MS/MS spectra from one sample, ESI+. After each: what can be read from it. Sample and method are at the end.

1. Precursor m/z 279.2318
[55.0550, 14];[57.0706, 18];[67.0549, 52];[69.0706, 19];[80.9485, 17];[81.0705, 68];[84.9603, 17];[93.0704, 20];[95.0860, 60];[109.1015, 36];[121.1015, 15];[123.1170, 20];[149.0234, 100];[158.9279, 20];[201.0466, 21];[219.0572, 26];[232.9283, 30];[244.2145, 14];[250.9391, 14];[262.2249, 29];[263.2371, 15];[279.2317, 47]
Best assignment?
Ion formula C18H31O2+; adduct and structure open. Possibly formed in the source. Estimated probability 1.00. The spectrum may be mixed. Elutes at 7.6 min. Collision energy 40.
Annotated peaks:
279.2317 C18H31O2+ (precursor)
123.1170 C9H15+
121.1015 C9H13+
109.1015 C8H13+
95.0860 C7H11+
93.0704 C7H9+
81.0705 C6H9+
69.0706 C5H9+
67.0549 C5H7+
57.0706 C4H9+
55.0550 C4H7+

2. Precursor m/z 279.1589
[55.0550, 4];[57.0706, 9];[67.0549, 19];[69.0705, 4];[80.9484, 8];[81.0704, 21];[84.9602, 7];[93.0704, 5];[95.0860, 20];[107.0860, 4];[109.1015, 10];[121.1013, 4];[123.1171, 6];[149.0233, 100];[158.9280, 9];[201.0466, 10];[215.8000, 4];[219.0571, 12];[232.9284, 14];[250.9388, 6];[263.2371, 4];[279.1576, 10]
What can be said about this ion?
Ion C16H23O4+, likely [M+H]+ of C16H22O4; structure open. Estimated probability 0.91. The spectrum may be mixed. Elutes at 7.6 min. Collision energy 40.
Annotated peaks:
279.1576 C16H23O4+ (precursor)
149.0233 C8H5O3+
123.1171 C9H15+
109.1015 C8H13+
107.0860 C8H11+
95.0860 C7H11+
93.0704 C7H9+
81.0704 C6H9+
69.0705 C5H9+
67.0549 C5H7+
57.0706 C4H9+
Chance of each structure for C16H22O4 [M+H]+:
30% Dibutyl phthalate, CCCCOC(=O)c1ccccc1C(=O)OCCCC
8% Diisobutyl phthalate, CC(C)COC(=O)c1ccccc1C(=O)OCC(C)C
62% other

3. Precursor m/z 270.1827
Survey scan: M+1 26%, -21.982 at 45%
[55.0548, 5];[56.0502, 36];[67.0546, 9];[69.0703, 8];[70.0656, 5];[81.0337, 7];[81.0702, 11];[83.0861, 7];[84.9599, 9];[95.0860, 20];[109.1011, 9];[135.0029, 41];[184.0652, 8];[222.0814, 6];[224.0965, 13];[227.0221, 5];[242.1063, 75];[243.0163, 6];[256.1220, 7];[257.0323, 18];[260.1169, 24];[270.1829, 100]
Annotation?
Ion formula C16H25NNaO+; adduct and structure open. Another ion of the same compound would help confirm this. Elutes at 7.6 min. Collision energy 40.

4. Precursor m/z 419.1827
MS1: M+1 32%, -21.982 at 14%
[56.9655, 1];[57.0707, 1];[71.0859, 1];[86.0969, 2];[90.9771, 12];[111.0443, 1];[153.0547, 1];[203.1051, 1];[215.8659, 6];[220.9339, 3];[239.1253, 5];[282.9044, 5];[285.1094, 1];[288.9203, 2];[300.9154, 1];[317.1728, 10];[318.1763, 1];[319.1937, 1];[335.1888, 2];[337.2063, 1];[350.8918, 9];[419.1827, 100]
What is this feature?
By mass alone: 111.0443 C6H7O2+, 86.0969 C5H12N+, 71.0859 C5H11+, 57.0707 C4H9+. No confident formula. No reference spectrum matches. Elutes at 7.6 min. Collision energy 40.

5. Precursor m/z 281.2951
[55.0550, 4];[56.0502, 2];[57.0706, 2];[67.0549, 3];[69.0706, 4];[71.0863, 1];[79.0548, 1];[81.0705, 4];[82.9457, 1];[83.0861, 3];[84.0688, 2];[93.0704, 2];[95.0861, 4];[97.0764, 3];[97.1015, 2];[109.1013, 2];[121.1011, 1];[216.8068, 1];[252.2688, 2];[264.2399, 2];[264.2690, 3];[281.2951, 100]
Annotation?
Ion formula probably C18H37N2+. Another ion of the same compound would help confirm this. Estimated probability 0.90. The spectrum may be mixed. Elutes at 7.7 min. Collision energy 40.
Annotated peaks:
281.2951 C18H37N2+ (precursor)
264.2690 C18H34N+
252.2688 C17H34N+
121.1011 C9H13+
109.1013 C8H13+
97.1015 C7H13+
97.0764 C5H9N2+
95.0861 C7H11+
93.0704 C7H9+
83.0861 C6H11+
81.0705 C6H9+
79.0548 C6H7+
71.0863 C5H11+
69.0706 C5H9+
67.0549 C5H7+
57.0706 C4H9+
56.0502 C3H6N+
55.0550 C4H7+

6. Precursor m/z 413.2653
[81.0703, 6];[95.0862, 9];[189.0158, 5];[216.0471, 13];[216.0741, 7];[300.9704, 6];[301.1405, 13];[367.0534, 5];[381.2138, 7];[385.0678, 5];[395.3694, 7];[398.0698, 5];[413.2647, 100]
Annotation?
Ion formula probably C24H38NaO4+. A better scan would help confirm this. The spectrum may be mixed. Elutes at 7.7 min. Collision energy 40.

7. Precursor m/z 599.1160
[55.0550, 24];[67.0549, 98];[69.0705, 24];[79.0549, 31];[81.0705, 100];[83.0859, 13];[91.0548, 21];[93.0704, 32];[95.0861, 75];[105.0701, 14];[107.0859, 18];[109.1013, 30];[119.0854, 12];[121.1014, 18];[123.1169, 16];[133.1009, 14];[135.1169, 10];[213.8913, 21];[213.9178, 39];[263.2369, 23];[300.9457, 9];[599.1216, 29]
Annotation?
By mass alone: 135.1169 C10H15+, 133.1009 C10H13+, 123.1169 C9H15+, 121.1014 C9H13+, 119.0854 C9H11+, 109.1013 C8H13+, 107.0859 C8H11+, 105.0701 C8H9+, 95.0861 C7H11+, 93.0704 C7H9+, 91.0548 C7H7+, 83.0859 C6H11+, 81.0705 C6H9+, 79.0549 C6H7+, 69.0705 C5H9+, 67.0549 C5H7+, 55.0550 C4H7+. No confident formula. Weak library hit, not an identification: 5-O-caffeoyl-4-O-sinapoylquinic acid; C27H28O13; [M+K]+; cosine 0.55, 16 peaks. The spectrum may be mixed. Elutes at 7.6 min. Collision energy 40.

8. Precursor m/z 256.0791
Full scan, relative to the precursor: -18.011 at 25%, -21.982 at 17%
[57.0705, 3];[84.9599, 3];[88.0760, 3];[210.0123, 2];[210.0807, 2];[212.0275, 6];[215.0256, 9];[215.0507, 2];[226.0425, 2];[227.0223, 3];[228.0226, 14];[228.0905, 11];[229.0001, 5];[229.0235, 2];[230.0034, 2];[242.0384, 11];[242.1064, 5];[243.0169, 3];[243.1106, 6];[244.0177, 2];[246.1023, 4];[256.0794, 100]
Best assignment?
By mass alone: 88.0760 C4H10NO+, 57.0705 C4H9+. No confident formula. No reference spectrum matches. Elutes at 7.7 min. Collision energy 40.

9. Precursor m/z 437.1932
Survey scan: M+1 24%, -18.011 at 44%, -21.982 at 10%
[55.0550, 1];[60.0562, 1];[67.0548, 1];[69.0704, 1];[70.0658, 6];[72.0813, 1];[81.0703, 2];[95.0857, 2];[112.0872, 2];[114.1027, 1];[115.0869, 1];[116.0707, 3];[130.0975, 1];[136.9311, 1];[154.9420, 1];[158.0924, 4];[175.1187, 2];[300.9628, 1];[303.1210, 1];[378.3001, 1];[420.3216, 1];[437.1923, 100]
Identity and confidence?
By mass alone: 158.0924 C6H12N3O2+, 130.0975 C5H12N3O+, 116.0707 C5H10NO2+, 115.0869 C5H11N2O+, 114.1027 C5H12N3+, 112.0872 C5H10N3+, 95.0857 C7H11+, 81.0703 C6H9+, 72.0813 C4H10N+, 70.0658 C4H8N+, 69.0704 C5H9+, 67.0548 C5H7+, 55.0550 C4H7+. Tentative formulas, best first: C22H25N6O4+ (85% of fragment height). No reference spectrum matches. Elutes at 7.6 min. Collision energy 40.

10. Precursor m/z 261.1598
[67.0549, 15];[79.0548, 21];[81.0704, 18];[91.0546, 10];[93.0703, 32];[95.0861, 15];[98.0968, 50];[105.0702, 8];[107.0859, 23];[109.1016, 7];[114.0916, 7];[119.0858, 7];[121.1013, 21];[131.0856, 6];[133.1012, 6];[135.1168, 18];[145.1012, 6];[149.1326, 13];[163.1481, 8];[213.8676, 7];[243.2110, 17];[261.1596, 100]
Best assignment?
Ion C15H21N2O2+, likely [M+H]+ of C15H20N2O2; structure open. Estimated probability 0.77. The spectrum may be mixed. Elutes at 7.6 min. Collision energy 40.
Annotated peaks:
261.1596 C15H21N2O2+ (precursor)
163.1481 C12H19+
149.1326 C11H17+
145.1012 C11H13+
135.1168 C10H15+
133.1012 C10H13+
131.0856 C10H11+
121.1013 C9H13+
119.0858 C9H11+
114.0916 C6H12NO+
109.1016 C8H13+
107.0859 C8H11+
105.0702 C8H9+
98.0968 C6H12N+
95.0861 C7H11+
93.0703 C7H9+
91.0546 C7H7+
81.0704 C6H9+
79.0548 C6H7+
67.0549 C5H7+

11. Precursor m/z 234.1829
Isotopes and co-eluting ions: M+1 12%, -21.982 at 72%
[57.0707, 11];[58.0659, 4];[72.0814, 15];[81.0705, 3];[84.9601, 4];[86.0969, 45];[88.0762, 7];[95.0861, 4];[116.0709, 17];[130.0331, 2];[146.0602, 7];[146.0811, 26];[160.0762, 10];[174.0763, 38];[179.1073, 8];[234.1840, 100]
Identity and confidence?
Ion formula C13H25NNaO+; adduct and structure open. Another ion of the same compound would help confirm this. Elutes at 7.6 min. Collision energy 40.

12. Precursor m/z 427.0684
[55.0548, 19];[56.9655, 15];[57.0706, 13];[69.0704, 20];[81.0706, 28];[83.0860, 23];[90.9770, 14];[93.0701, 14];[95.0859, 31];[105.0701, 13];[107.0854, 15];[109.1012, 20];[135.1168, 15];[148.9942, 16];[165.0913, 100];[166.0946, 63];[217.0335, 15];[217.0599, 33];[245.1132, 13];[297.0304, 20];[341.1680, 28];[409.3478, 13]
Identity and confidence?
By mass alone: 135.1168 C10H15+, 109.1012 C8H13+, 107.0854 C8H11+, 105.0701 C8H9+, 95.0859 C7H11+, 93.0701 C7H9+, 83.0860 C6H11+, 81.0706 C6H9+, 69.0704 C5H9+, 57.0706 C4H9+, 55.0548 C4H7+. No confident formula. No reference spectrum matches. The spectrum may be mixed. Elutes at 7.7 min. Collision energy 40.

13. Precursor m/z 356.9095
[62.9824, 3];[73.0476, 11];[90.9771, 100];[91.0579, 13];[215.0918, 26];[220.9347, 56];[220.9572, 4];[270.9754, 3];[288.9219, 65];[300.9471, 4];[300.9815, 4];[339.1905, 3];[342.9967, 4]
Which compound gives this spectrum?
Likely inorganic or metal-containing ion. A better scan would help confirm this. Estimated probability 0.78. The spectrum may be mixed. Elutes at 7.6 min. Collision energy 40.

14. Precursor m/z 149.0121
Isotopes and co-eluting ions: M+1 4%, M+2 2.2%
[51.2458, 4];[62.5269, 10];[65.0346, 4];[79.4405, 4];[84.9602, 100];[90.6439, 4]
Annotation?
Reads as calcium adduct ion (CaC3H9O4+). A better scan would help confirm this. Estimated probability 0.94. Elutes at 7.6 min. Collision energy 40.

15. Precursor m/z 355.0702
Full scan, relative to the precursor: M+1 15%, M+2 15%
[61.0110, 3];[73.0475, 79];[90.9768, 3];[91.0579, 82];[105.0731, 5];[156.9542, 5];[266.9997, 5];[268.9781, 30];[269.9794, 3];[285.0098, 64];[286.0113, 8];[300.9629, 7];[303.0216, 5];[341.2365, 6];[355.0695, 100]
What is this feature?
Likely siloxane background ion. Estimated probability 0.95. Elutes at 7.7 min. Collision energy 40.

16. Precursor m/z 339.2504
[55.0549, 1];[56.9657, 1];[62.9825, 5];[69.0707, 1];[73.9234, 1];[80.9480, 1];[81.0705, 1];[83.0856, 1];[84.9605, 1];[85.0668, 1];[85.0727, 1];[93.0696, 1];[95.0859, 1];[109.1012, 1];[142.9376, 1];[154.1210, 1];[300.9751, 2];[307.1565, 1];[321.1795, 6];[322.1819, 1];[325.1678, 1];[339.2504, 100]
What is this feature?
By mass alone: 109.1012 C8H13+, 95.0859 C7H11+, 93.0696 C7H9+, 83.0856 C6H11+, 81.0705 C6H9+, 69.0707 C5H9+, 55.0549 C4H7+. No confident formula. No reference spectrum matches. The spectrum may be mixed. Elutes at 7.6 min. Collision energy 40.

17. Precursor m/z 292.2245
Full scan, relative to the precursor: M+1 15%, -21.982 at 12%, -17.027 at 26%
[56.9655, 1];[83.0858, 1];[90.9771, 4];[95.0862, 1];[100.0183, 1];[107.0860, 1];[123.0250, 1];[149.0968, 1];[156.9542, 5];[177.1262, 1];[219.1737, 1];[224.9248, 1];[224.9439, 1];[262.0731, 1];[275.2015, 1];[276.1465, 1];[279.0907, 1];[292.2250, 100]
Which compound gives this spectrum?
By mass alone: 95.0862 C7H11+, 83.0858 C6H11+. No confident formula. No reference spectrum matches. Elutes at 7.6 min. Collision energy 40.

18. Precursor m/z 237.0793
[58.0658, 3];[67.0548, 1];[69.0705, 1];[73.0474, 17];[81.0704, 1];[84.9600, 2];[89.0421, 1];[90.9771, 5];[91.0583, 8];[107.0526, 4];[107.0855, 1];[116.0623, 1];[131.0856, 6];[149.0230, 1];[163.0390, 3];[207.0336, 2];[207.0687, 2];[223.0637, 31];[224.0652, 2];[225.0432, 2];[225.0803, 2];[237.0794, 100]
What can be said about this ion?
Likely siloxane background ion. Estimated probability 0.95. Elutes at 7.7 min. Collision energy 40.

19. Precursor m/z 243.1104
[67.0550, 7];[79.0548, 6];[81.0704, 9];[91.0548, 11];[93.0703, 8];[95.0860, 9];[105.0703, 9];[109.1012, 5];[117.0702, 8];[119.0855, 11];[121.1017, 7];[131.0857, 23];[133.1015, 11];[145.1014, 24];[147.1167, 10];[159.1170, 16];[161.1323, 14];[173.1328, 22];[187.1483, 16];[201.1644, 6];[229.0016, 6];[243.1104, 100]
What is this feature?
Tentatively O=c1cccc2n1CC1CC2CN(CO)C1 (C12H16N2O2, [M+Na]+). Another ion of the same compound would help confirm this. Estimated probability 0.62. The spectrum may be mixed. Elutes at 7.7 min. Collision energy 40.
Annotated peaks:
243.1104 C12H16N2NaO2+ (precursor)
159.1170 C12H15+
147.1167 C11H15+
145.1014 C11H13+
133.1015 C10H13+
131.0857 C10H11+
121.1017 C9H13+
119.0855 C9H11+
117.0702 C9H9+
109.1012 C8H13+
105.0703 C8H9+
95.0860 C7H11+
93.0703 C7H9+
91.0548 C7H7+
81.0704 C6H9+
79.0548 C6H7+
67.0550 C5H7+

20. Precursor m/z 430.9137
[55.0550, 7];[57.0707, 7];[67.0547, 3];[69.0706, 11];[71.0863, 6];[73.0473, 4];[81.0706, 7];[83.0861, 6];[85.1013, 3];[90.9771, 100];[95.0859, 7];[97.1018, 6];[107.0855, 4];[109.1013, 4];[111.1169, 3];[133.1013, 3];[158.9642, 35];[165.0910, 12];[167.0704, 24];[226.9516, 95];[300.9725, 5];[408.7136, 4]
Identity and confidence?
Likely inorganic or metal-containing ion. Estimated probability 0.80. The spectrum may be mixed. Elutes at 7.7 min. Collision energy 40.

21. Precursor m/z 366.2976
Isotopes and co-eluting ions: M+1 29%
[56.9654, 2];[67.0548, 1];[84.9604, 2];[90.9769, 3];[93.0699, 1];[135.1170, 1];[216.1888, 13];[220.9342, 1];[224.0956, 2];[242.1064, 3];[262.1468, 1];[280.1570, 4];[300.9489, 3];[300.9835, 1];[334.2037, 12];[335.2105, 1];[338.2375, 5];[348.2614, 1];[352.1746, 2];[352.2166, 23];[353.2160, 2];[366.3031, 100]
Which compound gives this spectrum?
By mass alone: 135.1170 C10H15+, 93.0699 C7H9+, 67.0548 C5H7+. No confident formula. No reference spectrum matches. Elutes at 7.7 min. Collision energy 40.

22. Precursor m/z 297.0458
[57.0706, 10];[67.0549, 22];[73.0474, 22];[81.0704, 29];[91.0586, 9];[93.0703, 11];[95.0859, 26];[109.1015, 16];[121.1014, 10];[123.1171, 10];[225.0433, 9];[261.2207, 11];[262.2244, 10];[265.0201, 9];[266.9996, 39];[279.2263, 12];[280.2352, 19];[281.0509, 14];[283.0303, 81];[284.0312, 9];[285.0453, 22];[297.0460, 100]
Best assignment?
Tentative formulas, best first: C13H14ClN2O2S+ (70% of fragment height); C12H14N2O3PS+ (70% of fragment height). If right, neutral C13H13ClN2O2S, [M+H]+. Assuming C13H14ClN2O2S+: fragment formulas: 283.0303 C12H12ClN2O2S+, 266.9996 C11H8ClN2O2S+, 265.0201 C12H10ClN2OS+, 225.0433 C10H10ClN2O2+, 121.1014 C9H13+, 95.0859 C7H11+, 93.0703 C7H9+, 81.0704 C6H9+, 67.0549 C5H7+, 57.0706 C4H9+. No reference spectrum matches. The spectrum may be mixed. Elutes at 7.7 min. Collision energy 40.

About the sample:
Organism: Triticum aestivum
Acquired on: Thermo Q Exactive HF-X Orbitrap
Material: grain
Method: positive polarity, C18
Strain: Zhengmai 7698
Extract: 80% methanol
Sample: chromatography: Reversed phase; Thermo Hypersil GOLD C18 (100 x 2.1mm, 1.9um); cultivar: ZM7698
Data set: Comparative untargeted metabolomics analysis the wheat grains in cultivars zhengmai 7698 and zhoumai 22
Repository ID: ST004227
